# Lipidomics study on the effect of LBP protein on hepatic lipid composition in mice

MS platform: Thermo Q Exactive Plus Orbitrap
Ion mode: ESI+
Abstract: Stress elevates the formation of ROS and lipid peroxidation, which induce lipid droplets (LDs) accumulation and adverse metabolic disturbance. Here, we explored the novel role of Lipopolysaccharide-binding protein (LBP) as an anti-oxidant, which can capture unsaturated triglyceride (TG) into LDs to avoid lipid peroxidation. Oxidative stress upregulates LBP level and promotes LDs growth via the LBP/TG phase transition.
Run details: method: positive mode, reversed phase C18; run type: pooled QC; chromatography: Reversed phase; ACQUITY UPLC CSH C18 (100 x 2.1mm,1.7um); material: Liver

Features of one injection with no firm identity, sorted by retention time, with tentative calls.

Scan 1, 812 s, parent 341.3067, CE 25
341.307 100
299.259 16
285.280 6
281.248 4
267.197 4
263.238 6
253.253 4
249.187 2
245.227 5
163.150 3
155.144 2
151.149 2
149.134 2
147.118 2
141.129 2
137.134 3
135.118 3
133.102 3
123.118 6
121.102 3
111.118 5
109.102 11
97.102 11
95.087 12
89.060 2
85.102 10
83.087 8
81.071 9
Composition C21H41O3+; not identified further. Possibly formed in the source.
Annotated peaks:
- 81.071 C6H9+
- 83.087 C6H11+
- 85.102 C6H13+
- 95.087 C7H11+
- 97.102 C7H13+
- 109.102 C8H13+
- 111.118 C8H15+
- 121.102 C9H13+
- 123.118 C9H15+
- 133.102 C10H13+
- 135.118 C10H15+
- 137.134 C10H17+
- 141.129 C9H17O+
- 147.118 C11H15+
- 149.134 C11H17+
- 151.149 C11H19+
- 155.144 C10H19O+
- 163.150 C12H19+
- 263.238 C18H31O+
- 285.280 C18H37O2+
- 341.307 C21H41O3+ (precursor)

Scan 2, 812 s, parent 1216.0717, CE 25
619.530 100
Composition C74H144NaO10+; not identified further. Another ion of the same compound would help confirm this. Some main peaks are unassigned, so the spectrum may be mixed.

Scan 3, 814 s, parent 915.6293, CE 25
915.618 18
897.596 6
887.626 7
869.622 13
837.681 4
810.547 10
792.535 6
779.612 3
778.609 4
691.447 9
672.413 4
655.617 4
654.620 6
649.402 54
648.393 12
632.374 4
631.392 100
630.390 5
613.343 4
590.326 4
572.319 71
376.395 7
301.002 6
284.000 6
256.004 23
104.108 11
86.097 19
Small ions: 104.108 C5H14NO+, 86.097 C5H12N+. Formula: undetermined. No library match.
